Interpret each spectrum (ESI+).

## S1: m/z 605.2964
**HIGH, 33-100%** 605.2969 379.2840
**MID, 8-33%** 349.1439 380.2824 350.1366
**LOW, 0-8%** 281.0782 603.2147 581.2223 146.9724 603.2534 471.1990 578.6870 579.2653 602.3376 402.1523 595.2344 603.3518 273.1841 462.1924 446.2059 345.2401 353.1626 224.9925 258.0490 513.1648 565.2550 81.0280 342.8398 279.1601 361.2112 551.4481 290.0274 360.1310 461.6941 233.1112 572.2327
Tentatively the lipid SQMG 18:1 (C27H50O11S, [M+Na]+). This ion alone may not settle the call. (p = 0.54). RT 450 s.
Fragment ions: 605.2969 C27H50NaO11S+ (precursor); 379.2840 C23H39O4+; 353.1626 C15H29O7S+; 345.2401 C20H34NaO3+; 279.1601 C16H23O4+; 146.9724 C2H4NaO4S+

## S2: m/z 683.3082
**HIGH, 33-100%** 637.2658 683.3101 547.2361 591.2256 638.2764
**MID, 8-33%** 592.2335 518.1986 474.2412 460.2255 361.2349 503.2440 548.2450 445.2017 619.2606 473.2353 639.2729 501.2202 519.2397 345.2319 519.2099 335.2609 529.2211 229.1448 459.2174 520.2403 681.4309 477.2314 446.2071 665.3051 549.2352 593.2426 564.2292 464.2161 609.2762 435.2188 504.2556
Losses from the precursor: C2H6O to 637.2658, C6H12O6 to 503.2440. No formula scored well. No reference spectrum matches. RT 516 s.

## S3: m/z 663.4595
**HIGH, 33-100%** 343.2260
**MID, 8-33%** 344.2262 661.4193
Tentative composition C40H64NaO6+. (p = 0.71). RT 533 s.

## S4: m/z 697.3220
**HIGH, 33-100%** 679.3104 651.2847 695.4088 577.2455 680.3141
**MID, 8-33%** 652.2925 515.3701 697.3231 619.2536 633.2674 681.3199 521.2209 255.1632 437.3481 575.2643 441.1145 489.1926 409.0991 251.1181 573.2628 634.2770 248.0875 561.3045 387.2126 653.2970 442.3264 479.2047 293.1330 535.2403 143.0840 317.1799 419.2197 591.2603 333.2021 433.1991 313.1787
Losses from the precursor: H2O to 679.3104. No formula scored well. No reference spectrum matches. RT 578 s.

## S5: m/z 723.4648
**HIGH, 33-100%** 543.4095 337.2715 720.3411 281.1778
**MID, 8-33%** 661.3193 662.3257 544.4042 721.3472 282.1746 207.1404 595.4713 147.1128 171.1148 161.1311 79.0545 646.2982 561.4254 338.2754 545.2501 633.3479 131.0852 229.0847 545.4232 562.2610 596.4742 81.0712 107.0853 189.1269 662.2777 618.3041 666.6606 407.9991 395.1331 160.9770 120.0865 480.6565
Fragments with one fitting formula: 147.1128 C6H15N2O2+, 131.0852 C10H11+, 107.0853 C8H11+, 79.0545 C6H7+. No formula scored well. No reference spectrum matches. RT 591 s.

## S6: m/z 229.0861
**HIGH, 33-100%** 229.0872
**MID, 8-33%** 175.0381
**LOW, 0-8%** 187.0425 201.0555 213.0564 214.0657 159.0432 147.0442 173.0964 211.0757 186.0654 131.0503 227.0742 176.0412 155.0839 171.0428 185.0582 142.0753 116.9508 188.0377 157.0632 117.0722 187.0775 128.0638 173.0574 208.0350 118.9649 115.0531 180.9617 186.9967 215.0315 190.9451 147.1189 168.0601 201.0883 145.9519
Tentative composition C14H13O3+. This spectrum alone may not be enough to confirm it. RT 622 s.

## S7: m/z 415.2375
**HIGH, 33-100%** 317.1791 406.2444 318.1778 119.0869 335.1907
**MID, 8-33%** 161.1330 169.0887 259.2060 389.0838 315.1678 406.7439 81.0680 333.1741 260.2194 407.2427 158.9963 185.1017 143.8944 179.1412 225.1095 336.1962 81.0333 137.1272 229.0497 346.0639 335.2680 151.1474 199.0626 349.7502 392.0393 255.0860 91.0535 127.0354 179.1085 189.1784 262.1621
Fragments with one fitting formula: 161.1330 C12H17+, 81.0333 C5H5O+. No formula scored well. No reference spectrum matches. RT 624 s.

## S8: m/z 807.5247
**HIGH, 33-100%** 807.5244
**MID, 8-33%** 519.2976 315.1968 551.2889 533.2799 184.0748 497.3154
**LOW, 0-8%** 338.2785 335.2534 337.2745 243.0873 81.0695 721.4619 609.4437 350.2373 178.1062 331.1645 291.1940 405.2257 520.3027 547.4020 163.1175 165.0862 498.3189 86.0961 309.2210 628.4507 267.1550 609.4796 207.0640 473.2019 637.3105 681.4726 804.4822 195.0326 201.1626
Fragments with one fitting formula: 86.0961 C5H12N+, 81.0695 C6H9+. No formula scored well. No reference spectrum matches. RT 629 s.

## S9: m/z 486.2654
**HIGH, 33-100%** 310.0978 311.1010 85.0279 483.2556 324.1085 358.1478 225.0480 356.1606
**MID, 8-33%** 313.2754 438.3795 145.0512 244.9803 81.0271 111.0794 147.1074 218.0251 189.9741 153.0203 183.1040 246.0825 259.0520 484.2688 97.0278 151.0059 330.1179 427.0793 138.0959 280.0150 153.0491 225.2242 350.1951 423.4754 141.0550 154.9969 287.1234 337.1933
Fragments with one fitting formula: 145.0512 C7H5N4+, 141.0550 C7H9O3+, 85.0279 C4H5O2+. No formula scored well. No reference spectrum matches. RT 721 s.

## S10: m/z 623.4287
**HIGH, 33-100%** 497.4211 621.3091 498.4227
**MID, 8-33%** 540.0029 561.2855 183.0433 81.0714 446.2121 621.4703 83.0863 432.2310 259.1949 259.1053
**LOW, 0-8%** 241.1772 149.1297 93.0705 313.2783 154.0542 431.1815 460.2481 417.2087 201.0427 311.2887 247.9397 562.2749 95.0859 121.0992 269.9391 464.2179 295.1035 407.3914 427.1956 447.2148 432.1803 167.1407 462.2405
Fragments with one fitting formula: 95.0859 C7H11+, 93.0705 C7H9+, 83.0863 C6H11+. No formula scored well. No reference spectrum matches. RT 731 s.

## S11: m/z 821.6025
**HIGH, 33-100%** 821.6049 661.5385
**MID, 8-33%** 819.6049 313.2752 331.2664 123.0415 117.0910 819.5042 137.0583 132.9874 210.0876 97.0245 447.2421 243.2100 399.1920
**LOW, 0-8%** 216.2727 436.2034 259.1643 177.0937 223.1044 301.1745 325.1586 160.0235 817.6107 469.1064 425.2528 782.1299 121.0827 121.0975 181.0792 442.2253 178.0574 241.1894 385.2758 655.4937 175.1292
Fragments with one fitting formula: 121.0975 C4H13N2O2+, 117.0910 C6H13O2+. No formula scored well. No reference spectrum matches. RT 732 s.

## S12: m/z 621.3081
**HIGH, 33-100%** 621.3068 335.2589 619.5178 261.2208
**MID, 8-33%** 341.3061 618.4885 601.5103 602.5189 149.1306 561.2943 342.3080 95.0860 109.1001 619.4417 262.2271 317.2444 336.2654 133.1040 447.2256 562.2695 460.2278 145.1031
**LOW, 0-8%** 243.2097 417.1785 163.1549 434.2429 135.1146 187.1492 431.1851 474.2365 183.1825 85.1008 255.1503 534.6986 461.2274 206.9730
Fragments with one fitting formula: 163.1549 C6H19N4O+, 95.0860 C7H11+, 85.1008 C6H13+. No formula scored well. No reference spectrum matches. RT 759 s.

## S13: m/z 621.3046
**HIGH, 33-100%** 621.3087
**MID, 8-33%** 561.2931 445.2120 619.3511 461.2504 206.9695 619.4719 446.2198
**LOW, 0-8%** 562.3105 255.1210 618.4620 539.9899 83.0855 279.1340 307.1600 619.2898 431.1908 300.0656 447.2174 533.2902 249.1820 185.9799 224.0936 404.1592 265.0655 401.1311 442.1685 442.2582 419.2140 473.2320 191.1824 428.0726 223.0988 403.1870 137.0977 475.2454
Losses from the precursor: C6H10O4 to 475.2454. Fragments with one fitting formula: 83.0855 C6H11+. No formula scored well. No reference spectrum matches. RT 856 s.

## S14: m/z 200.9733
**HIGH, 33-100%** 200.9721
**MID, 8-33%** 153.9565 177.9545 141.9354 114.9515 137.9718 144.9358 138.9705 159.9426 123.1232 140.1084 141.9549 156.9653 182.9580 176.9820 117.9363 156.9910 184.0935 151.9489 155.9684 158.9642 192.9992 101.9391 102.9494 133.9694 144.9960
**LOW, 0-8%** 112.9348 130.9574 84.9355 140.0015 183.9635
Likely inorganic or metal-containing ion. (p = 0.65). RT 878 s.

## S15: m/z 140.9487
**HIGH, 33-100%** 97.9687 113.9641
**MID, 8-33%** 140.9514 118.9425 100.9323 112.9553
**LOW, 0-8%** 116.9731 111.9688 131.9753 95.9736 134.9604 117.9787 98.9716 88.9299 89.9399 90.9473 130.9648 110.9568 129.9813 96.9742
Likely inorganic or metal-containing ion. (p = 0.65). RT 898 s.

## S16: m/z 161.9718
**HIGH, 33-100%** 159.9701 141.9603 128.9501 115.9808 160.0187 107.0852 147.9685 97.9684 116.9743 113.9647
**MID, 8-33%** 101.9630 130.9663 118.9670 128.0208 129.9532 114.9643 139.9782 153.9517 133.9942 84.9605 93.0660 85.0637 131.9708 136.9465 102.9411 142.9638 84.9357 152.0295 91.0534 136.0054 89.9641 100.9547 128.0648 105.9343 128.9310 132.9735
Likely inorganic or metal-containing ion. (p = 0.65). RT 898 s.

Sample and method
Source: Citrus sinensis
Instrument: maXis 4G
Preparation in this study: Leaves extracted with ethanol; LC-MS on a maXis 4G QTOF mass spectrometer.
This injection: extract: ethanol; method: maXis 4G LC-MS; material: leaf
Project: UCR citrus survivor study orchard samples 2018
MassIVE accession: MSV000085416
